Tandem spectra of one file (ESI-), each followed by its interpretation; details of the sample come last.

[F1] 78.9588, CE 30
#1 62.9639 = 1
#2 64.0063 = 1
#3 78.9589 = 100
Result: Ion formula probably CClO2-. This scan alone may not settle the call. It comes off at 12.7 min.

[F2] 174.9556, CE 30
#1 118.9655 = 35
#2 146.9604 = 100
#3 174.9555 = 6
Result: Probably not a sample metabolite as such: calcium adduct ion, CaC3H3O6-. This scan alone may not settle the call. It comes off at 13.0 min.

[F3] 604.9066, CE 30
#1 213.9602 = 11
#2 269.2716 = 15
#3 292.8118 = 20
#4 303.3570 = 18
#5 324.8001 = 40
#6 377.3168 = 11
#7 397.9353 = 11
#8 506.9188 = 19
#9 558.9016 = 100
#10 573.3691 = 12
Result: Reads as inorganic or metal-containing ion. It comes off at 12.7 min.

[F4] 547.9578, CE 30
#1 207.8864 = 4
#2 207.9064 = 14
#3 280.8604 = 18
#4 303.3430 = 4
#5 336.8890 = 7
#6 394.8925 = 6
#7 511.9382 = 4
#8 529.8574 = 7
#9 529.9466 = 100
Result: Reads as inorganic or metal-containing ion. It comes off at 13.3 min.

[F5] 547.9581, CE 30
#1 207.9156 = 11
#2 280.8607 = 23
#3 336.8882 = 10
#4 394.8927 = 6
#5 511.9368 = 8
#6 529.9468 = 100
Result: Reads as inorganic or metal-containing ion. It comes off at 12.5 min.

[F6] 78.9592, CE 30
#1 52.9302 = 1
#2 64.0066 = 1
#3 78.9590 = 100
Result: Ion formula probably CClO2-. This scan alone may not settle the call. It comes off at 12.6 min.

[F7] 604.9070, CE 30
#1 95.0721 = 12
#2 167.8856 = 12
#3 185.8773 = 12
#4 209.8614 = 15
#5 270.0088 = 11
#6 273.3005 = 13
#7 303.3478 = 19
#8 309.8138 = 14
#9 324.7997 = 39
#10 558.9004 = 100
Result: Reads as inorganic or metal-containing ion. It comes off at 13.0 min.

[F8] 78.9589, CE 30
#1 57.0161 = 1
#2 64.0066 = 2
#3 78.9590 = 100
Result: Ion formula probably CClO2-. This scan alone may not settle the call. It comes off at 13.1 min.

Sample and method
Acquired on: Thermo Q Exactive HF hybrid Orbitrap
Study design: HEK293T cells transfected with GFP or SCCPDH-Myc were treated with DMSO or the CF corrector VX-445 to probe the off-target SCCPDH. Untargeted metabolomics tests whether SCCPDH overexpression alters amino acid metabolism and whether VX-445 gives opposite changes.
This injection: run type: pooled QC; material: HEK cells; chromatography: HILIC; XBridge BEH Amide (100 x 2.1mm,2.5um)
Dataset: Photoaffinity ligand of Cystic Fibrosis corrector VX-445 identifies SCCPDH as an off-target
